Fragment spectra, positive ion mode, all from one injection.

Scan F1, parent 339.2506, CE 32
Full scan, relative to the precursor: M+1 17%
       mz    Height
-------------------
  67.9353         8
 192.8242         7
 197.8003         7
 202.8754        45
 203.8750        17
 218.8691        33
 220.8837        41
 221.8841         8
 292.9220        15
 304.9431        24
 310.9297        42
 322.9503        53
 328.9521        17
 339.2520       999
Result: Composition C18H36NaO4+; not identified further. This ion alone may not settle the call. Observed at 14.4 min.

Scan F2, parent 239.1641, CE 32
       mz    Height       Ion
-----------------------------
 123.0806        52 C8H11O+
 179.1432       999 C12H19O+
 193.1590        90 C13H21O+
 221.1525        43
 239.1635       756 C14H23O3+ (precursor)
Result: [M+H]+ of C14H22O3; a weak lead is 3,4-Dimethyl-5-pentyl-2-furanpropanoic acid, CCCCCc1oc(CCC(=O)O)c(C)c1C or something close to it. The spectrum may be mixed. Observed at 14.5 min.
Ranked candidates for C14H22O3 [M+H]+: 0.43 3,4-Dimethyl-5-pentyl-2-furanpropanoic acid, CCCCCc1oc(CCC(=O)O)c(C)c1C | 0.57 other

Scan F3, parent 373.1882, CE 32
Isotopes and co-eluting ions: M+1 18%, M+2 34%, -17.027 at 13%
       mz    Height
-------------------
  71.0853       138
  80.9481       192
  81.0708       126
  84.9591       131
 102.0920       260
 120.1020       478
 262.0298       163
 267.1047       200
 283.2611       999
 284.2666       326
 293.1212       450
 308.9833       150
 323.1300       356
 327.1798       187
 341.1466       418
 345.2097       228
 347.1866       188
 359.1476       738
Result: Fragments with one fitting formula: 120.1020 C5H14NO2+, 102.0920 C5H12NO+, 71.0853 C5H11+. Observed at 14.6 min.

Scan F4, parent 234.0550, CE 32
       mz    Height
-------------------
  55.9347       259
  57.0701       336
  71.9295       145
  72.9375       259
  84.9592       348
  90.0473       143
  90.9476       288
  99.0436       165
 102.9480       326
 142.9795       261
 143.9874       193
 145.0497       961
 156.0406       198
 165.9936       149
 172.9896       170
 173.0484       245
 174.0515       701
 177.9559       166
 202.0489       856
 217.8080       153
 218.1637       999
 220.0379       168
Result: Fragments with one fitting formula: 145.0497 C6H9O4+, 57.0701 C4H9+. The spectrum may be mixed. Observed at 14.4 min.

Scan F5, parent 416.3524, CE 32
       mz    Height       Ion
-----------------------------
  67.0544       186   C5H7+
  76.0394       999 C2H6NO2+
  81.0700       274   C6H9+
  85.0650       195  C5H9O+
  91.0544       713   C7H7+
  93.0702       224   C7H9+
  95.0855       264  C7H11+
 105.0698       177   C8H9+
 107.0857       247  C8H11+
 109.1014       183  C8H13+
 119.0854       145  C9H11+
 121.1012       213  C9H13+
 133.1011       176 C10H13+
 135.1169       251 C10H15+
 147.1167       198 C11H15+
 149.1326       183 C11H17+
 159.1174       159 C12H15+
 161.1328       162 C12H17+
 213.1647       173 C16H21+
 323.2733       761 C24H35+
 341.2834       488 C24H37O+
 357.2798       323 C24H37O2+
Result: Ion C27H46NO2+, likely [M+H]+ of C27H45NO2; structure open. The spectrum may be mixed. Observed at 14.3 min.

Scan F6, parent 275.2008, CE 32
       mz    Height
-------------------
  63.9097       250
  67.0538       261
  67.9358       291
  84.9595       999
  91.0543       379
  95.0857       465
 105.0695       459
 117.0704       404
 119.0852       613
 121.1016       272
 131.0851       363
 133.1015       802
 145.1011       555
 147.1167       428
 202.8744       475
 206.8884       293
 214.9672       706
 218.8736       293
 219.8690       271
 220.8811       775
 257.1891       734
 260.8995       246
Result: Composition C18H27O2+; not identified further. The spectrum may be mixed. Observed at 14.6 min.

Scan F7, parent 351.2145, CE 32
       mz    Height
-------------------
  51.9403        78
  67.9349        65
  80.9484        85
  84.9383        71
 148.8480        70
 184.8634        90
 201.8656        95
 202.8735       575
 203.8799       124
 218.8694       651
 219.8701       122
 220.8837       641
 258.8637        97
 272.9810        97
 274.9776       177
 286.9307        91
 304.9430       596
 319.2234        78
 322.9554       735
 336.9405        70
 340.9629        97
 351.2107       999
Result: Composition C18H32NaO5+; not identified further. This ion alone may not settle the call. The spectrum may be mixed. Observed at 14.5 min.

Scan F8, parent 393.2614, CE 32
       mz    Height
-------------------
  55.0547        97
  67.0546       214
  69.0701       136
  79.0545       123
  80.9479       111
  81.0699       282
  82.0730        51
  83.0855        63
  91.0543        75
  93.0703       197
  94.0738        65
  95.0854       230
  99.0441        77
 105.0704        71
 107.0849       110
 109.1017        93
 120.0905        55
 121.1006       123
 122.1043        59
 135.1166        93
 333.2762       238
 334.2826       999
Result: Fragments with one fitting formula: 135.1166 C10H15+, 109.1017 C8H13+, 105.0704 C8H9+, 99.0441 C5H7O2+, 95.0854 C7H11+, 93.0703 C7H9+, 91.0543 C7H7+, 83.0855 C6H11+, 81.0699 C6H9+, 79.0545 C6H7+, 69.0701 C5H9+, 67.0546 C5H7+, 55.0547 C4H7+. The spectrum may be mixed. Observed at 14.4 min.

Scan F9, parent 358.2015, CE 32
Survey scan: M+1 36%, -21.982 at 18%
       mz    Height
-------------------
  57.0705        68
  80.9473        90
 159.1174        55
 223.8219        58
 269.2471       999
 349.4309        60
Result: Fragments with one fitting formula: 159.1174 C12H15+, 57.0705 C4H9+. Observed at 14.4 min.

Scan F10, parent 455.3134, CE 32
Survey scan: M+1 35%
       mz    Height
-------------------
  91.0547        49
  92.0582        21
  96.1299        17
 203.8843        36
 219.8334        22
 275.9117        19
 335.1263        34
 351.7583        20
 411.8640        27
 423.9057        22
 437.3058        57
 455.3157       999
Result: Composition C27H44NaO4+; not identified further. This ion alone may not settle the call. Observed at 14.3 min.

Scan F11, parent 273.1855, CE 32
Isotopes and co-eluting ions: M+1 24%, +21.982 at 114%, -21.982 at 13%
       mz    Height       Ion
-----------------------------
  51.9402        31
  67.9348        41
 157.1011        22 C12H13+
 185.0974        22
 201.8665        35
 202.8736        55
 212.9737        33
 218.8680        90
 219.8746        50
 220.8838       142
 227.1797        23 C17H23+
 240.1505        65 C17H20O+•
 255.1741       539 C18H23O+
 273.1841       999 C18H25O2+ (precursor)
Result: Tentatively Galaxolidone, CC1COC(=O)c2cc3c(cc21)C(C)(C)C(C)C3(C)C (C18H24O2, [M+H]+). Observed at 14.6 min.
Ranked candidates for C18H24O2 [M+H]+: 0.59 Galaxolidone, CC1COC(=O)c2cc3c(cc21)C(C)(C)C(C)C3(C)C | 0.04 CC(=O)c1cc2c(cc1C(C)=O)C(C)(C)CCC2(C)C | 0.37 other

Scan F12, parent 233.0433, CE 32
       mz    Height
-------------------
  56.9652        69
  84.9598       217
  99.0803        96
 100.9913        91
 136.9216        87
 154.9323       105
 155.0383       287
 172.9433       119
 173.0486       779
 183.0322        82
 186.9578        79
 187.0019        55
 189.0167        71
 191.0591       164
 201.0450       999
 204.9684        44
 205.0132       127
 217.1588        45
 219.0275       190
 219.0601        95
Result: Not annotated. The spectrum may be mixed. Observed at 14.4 min.

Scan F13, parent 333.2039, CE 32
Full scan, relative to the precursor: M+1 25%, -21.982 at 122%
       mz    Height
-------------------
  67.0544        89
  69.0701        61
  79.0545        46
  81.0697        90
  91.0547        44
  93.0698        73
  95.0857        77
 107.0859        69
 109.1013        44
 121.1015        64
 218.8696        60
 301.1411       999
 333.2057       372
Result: Ion formula probably C18H30NaO4+. This ion alone may not settle the call. Much of the strong signal is not assigned to this ion. Observed at 14.4 min.

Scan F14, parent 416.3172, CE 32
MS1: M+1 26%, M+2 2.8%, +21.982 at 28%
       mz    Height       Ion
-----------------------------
  67.0548       100   C5H7+
  76.0394       999 C2H6NO2+
  77.0426       119
  79.0546       113   C6H7+
  81.0701       179   C6H9+
  85.0650       164  C5H9O+
  91.0544       942   C7H7+
  93.0696       155   C7H9+
  95.0858       143  C7H11+
 105.0701       121   C8H9+
 107.0859       193  C8H11+
 109.1011       149  C8H13+
 121.1011       163  C9H13+
 133.1017       125 C10H13+
 135.1168       173 C10H15+
 147.1183       116
 159.1168       120 C12H15+
 161.1332       109 C12H17+
 214.1666       120
 324.2771       727
 342.2860       503
 358.2877       260 C24H38O2+•
Result: Ion C26H42NO3+, likely [M+H]+ of C26H41NO3; structure open. Observed at 14.3 min.

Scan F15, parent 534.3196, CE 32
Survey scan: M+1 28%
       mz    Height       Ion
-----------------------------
  80.9482        62
  86.0965       144 C5H12N+
 104.1074       707 C5H14NO+
 125.0006        72 C2H6O4P+
 184.0739       999 C5H15NO4P+
 184.1087        66
 516.3074        70 C26H47NO7P+
 534.3230       388 C26H49NO8P+ (precursor)
Result: Likely the lipid PC 18:2 (C26H48NO8P, [M+H]+). Observed at 14.5 min.

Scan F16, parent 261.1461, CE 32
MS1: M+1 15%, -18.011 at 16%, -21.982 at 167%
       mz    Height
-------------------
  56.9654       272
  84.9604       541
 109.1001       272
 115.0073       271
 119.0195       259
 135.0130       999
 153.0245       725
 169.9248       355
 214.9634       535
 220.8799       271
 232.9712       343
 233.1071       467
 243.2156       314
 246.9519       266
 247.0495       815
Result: Composition C14H22NaO3+; not identified further. This ion alone may not settle the call. Observed at 14.5 min.

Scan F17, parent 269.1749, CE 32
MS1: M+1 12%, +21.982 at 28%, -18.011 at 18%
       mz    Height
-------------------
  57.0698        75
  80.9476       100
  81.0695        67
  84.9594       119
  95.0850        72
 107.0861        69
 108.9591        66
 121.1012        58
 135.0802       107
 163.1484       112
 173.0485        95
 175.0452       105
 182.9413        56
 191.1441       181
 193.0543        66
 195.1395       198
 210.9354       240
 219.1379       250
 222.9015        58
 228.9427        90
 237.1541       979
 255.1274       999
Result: Ion formula probably C15H25O4+. The call may need more than this one scan. Much of the strong signal is not assigned to this ion. Observed at 14.6 min.

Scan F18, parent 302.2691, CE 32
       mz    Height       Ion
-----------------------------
  88.0753       890 C4H10NO+
 106.0855       855 C4H12NO2+
 241.2135       901
 256.8427       368
 302.2709       999 C17H36NO3+ (precursor)
Result: Ion C17H36NO3+, likely [M+H]+ of C17H35NO3; structure open. The spectrum may be mixed. Observed at 14.4 min.
Ranked candidates for C17H35NO3 [M+H]+: 0.27 N,N-bis(2-hydroxyethyl)tridecanamide, CCCCCCCCCCCCC(=O)N(CCO)CCO | 0.73 other

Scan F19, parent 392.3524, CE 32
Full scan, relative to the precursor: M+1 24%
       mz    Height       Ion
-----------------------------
  55.0533        43   C4H7+
  67.0530       105
  69.0686        87
  79.0544        73   C6H7+
  81.0701       135   C6H9+
  83.0859        34  C6H11+
  91.0544        32   C7H7+
  93.0702       134   C7H9+
  95.0857       136  C7H11+
 105.0701        29   C8H9+
 107.0859        96  C8H11+
 109.1016        61  C8H13+
 119.0852        32  C9H11+
 121.1016        79  C9H13+
 133.1012        30 C10H13+
 135.1172        43 C10H15+
 333.2788       625 C22H37O2+
 392.3528       999 C25H46NO2+ (precursor)
Result: Likely the lipid FA 20:3 ester of choline (C25H46NO2, [M]+). Observed at 14.4 min.

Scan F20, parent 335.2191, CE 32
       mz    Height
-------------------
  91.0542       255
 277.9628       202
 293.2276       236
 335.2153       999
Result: Ion formula probably C18H32NaO4+. The spectrum may be mixed. Observed at 14.4 min.

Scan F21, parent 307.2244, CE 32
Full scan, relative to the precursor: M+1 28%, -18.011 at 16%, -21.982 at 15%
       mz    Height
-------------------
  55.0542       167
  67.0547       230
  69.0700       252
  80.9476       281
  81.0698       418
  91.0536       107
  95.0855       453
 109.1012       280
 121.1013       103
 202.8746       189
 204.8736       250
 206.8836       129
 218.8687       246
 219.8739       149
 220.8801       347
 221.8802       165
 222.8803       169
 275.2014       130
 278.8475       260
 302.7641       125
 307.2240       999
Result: Composition C17H32NaO3+; not identified further. This ion alone may not settle the call. Observed at 14.4 min.

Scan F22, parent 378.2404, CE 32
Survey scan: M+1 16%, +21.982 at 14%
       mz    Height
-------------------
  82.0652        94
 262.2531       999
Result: Composition C18H37NO5P+; not identified further. Much of the strong signal is not assigned to this ion. Observed at 14.5 min.

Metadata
Organism: Homo sapiens
MS platform: Thermo Q Exactive HF-X Orbitrap
This injection: material: NIST SRM 1950 blood plasma; run type: standard; chromatography: Reversed phase; Acquity UPLC HSS T3 C18 (100 x 2.1mm, 1.8um)
Project: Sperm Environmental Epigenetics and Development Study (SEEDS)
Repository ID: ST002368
